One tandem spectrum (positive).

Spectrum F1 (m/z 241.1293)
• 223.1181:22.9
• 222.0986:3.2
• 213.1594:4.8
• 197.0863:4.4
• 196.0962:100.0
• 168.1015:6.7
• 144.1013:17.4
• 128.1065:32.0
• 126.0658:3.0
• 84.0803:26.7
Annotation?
Ion C10H17N4O3+, likely [M+H]+ of C10H16N4O3; structure open. Retention 1.3 min.

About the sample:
Organism: Homo sapiens
Acquired on: LTQ Orbitrap
Study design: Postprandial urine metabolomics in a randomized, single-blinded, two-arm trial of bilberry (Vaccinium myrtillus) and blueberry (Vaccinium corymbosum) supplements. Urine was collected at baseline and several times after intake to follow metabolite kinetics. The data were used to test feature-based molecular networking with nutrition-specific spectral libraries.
Material: urine
Treatment: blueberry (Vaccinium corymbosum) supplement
Time: 360 min
Method: positive ionization, DDA, LTQ Orbitrap
Dataset: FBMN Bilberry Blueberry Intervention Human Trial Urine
